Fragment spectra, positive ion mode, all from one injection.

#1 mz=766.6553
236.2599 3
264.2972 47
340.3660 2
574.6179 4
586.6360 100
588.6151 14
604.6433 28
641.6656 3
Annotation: Ion formula C46H88NO7+; adduct and structure open. This scan alone may not settle the call. Elutes at 1417 s.

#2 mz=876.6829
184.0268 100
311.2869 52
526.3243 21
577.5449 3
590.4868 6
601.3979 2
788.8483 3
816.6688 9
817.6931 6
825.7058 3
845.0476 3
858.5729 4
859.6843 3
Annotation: Tentative composition C52H95NO7P+. This scan alone may not settle the call. Elutes at 1432 s.

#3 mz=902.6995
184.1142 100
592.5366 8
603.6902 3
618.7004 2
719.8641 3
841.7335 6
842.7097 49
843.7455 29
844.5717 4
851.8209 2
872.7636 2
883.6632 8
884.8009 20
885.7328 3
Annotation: Tentative composition C54H97NO7P+. This scan alone may not settle the call. Elutes at 1425 s.

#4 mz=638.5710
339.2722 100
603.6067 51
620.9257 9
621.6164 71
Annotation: Ion formula C39H76NO5+; adduct and structure open. This scan alone may not settle the call. Much of the strong signal is not assigned to this ion. Elutes at 1406 s.

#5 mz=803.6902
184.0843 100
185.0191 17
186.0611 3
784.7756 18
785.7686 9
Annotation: Tentative composition C46H94N2O6P+. What was isolated is the M+2 isotope of that ion. Estimated probability 0.62. Elutes at 1427 s.

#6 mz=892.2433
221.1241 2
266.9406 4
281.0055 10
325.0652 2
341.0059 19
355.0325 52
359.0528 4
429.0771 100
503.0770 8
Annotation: Reads as siloxane background ion. This scan alone may not settle the call. Estimated probability 0.93. Elutes at 1436 s.

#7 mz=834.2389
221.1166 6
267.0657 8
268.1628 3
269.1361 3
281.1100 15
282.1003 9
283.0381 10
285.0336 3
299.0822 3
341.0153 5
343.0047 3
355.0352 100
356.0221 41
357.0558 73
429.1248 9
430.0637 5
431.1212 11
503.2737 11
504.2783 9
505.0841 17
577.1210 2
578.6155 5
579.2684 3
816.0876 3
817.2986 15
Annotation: Reads as siloxane background ion. This scan alone may not settle the call. Estimated probability 0.93. Elutes at 1422 s.

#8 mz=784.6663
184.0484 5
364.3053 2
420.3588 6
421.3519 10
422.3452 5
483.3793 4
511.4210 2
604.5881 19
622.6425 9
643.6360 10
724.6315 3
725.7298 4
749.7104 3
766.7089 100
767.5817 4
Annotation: Ion formula C46H90NO8+; adduct and structure open. This scan alone may not settle the call. Much of the strong signal is not assigned to this ion. Elutes at 1419 s.

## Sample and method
Species: Homo sapiens
Instrument: LTQ Velos ETD
Study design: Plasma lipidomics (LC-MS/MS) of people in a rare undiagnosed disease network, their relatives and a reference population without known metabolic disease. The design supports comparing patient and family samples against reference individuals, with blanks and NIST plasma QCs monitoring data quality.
Material: blood plasma
Method: LC-MS/MS lipidomics positive mode
Clinical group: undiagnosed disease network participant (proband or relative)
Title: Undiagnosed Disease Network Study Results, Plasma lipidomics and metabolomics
